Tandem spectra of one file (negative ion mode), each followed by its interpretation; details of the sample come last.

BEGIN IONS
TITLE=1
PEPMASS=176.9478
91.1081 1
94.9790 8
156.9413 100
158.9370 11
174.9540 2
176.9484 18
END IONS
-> Mass differences fit H2O to 158.9370, HF to 156.9413. Formula: undetermined. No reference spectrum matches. tR 6.3 min. CE 30.

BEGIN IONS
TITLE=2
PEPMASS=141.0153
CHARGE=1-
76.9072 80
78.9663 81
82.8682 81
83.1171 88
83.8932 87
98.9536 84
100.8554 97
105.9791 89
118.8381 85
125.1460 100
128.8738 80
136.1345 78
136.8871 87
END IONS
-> Likely inorganic or metal-containing ion. Estimated probability 0.65. tR 5.8 min. CE 30.

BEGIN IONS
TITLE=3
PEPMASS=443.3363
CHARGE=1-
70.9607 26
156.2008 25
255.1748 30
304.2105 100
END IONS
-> Ion formula probably C25H47O6-. Another ion of the same compound would help confirm this. Some main peaks are unassigned, so the spectrum may be mixed. tR 3.4 min. CE 30.

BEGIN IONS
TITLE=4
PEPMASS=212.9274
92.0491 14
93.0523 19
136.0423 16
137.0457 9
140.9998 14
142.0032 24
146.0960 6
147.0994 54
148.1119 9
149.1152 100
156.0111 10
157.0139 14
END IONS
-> Formula: undetermined. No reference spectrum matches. The spectrum may be mixed. tR 8.5 min. CE 30.

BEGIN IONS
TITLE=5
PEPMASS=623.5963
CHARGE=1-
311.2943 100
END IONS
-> Ion formula probably C40H79O4-. Another ion of the same compound would help confirm this. Estimated probability 0.74. tR 3.8 min. CE 30.
Fragment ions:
311.2943 C20H39O2-

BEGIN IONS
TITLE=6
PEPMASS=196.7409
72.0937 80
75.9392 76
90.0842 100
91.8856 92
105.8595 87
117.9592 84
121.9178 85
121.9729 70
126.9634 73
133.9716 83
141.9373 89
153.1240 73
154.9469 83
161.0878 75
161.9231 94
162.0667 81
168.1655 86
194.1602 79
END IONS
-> Likely inorganic or metal-containing ion. Estimated probability 0.65. tR 6.0 min. CE 30.

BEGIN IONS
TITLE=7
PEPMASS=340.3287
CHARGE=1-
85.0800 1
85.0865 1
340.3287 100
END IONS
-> Ion formula probably C22H43O2-. What was isolated is the M+1 isotope of that ion. tR 4.4 min. CE 30.

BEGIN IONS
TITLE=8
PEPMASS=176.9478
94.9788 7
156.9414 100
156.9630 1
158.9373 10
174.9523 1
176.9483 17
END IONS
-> Mass differences fit H2O to 158.9373, HF to 156.9414. Formula: undetermined. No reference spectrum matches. tR 4.3 min. CE 30.

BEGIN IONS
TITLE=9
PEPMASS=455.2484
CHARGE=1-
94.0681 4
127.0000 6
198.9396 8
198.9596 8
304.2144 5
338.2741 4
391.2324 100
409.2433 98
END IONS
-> Mass differences fit CH2O2 to 409.2433, CH2O2 + H2O to 391.2324. Formula: undetermined. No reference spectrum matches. tR 4.9 min. CE 30.

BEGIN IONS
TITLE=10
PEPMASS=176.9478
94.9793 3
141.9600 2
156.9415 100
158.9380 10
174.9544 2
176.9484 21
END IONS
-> Mass differences fit H2O to 158.9380, HF to 156.9415. Formula: undetermined. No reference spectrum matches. tR 5.3 min. CE 30.

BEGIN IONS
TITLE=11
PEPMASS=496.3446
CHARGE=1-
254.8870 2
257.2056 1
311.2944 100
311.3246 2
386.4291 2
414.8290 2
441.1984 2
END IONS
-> Tentative formulas, best first: C28H50NO4S- 0.69. The first would be C28H51NO4S as [M-H]-. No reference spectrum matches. tR 3.8 min. CE 30.

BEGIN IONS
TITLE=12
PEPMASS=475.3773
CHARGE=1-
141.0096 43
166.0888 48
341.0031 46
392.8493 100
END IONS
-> Ion formula probably C30H51O4-. Some main peaks are unassigned, so the spectrum may be mixed. tR 4.9 min. CE 30.

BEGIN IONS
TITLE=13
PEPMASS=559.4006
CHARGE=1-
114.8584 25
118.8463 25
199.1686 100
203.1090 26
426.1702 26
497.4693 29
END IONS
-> Tentative formulas, best first: C34H55O6- 0.08. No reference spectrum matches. tR 4.3 min. CE 30.

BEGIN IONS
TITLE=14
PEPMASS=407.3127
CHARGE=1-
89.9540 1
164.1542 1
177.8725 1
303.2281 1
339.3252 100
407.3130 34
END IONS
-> Ion formula probably C23H44NaO4-. Another ion of the same compound would help confirm this. Estimated probability 0.66. tR 4.4 min. CE 30.
Fragment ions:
407.3130 C23H44NaO4- (precursor)
339.3252 C22H43O2- (loss of CHNaO2)

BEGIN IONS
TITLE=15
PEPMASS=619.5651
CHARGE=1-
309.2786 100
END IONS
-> Ion formula C40H75O4-; adduct and structure open. This scan alone may not settle the call. Estimated probability 0.93. tR 3.3 min. CE 30.
Fragment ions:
309.2786 C20H37O2-

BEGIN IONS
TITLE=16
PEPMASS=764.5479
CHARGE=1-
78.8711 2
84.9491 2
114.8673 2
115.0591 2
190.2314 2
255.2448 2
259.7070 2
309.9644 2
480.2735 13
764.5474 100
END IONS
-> Ion formula probably C44H78NO7S-. tR 3.9 min. CE 30.

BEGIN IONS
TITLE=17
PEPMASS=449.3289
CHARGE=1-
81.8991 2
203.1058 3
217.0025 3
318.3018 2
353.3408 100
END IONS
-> Tentative formulas, best first: C24H49O5S- 0.20. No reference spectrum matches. tR 4.8 min. CE 30.

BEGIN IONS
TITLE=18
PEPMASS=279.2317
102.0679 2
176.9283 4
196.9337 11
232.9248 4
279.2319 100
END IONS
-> Ion formula probably C18H31O2-. May be an in-source fragment. tR 4.1 min. CE 30.

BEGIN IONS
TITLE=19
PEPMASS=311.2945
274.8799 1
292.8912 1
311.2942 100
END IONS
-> Ion formula probably C20H39O2-. tR 3.7 min. CE 30.

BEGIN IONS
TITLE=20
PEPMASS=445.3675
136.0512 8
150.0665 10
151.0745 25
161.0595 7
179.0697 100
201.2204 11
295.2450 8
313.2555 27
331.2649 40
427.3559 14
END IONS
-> Ion formula probably C29H49O3-. Another ion of the same compound would help confirm this. Estimated probability 0.67. tR 4.7 min. CE 30.
Fragment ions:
427.3559 C29H47O2- (loss of H2O)
201.2204 C13H29O-
179.0697 C10H11O3-
161.0595 C10H9O2-

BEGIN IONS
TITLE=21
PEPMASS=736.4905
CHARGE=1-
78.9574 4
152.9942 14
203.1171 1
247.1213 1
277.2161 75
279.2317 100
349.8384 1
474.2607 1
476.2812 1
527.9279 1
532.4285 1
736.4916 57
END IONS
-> Tentatively the lipid PE 36:5 (C41H72NO8P, [M-H]-). Estimated probability 0.53. tR 3.4 min. CE 30.
Fragment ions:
736.4916 C41H71NO8P- (precursor)
279.2317 C18H31O2-
277.2161 C18H29O2-
152.9942 C3H6O5P-

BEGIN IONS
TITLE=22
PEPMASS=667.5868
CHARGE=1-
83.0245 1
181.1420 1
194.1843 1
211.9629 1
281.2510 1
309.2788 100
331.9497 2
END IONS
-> Ion formula probably C41H79O6-. tR 3.3 min. CE 30.
Fragment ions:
309.2788 C20H37O2-

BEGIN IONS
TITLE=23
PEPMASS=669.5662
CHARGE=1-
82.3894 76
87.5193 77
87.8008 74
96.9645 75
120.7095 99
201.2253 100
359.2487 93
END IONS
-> Ion formula probably C40H77O7-. This scan alone may not settle the call. Some main peaks are unassigned, so the spectrum may be mixed. tR 8.3 min. CE 30.

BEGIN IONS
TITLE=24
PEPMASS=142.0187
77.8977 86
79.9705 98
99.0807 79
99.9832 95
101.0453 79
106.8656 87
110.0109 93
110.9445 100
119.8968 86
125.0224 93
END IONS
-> Likely inorganic or metal-containing ion. Estimated probability 0.65. tR 8.1 min. CE 30.

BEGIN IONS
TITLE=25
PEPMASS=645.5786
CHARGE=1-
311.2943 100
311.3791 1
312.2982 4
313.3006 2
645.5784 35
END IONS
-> Ion formula probably C42H77O4-. This scan alone may not settle the call. Estimated probability 0.78. tR 3.8 min. CE 30.
Fragment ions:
645.5784 C42H77O4- (precursor)
311.2943 C20H39O2-
Possible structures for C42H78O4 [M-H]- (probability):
9-icosanoyloxydocosa-13,16-dienoic acid, CCCCCC=CCC=CCCCC(CCCCCCCC(=O)O)OC(=O)CCCCCCCCCCCCCCCCCCC, p=15%
none of these, p=85%

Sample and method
Species: Homo sapiens
Acquired on: Thermo Q Exactive Plus Orbitrap
Preparation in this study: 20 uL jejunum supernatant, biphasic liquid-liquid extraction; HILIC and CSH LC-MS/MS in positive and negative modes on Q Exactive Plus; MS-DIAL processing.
Run details: material: jejunum lumen supernatant; method: CSH, negative mode; time: time point 10; factor: Time point 10
Study: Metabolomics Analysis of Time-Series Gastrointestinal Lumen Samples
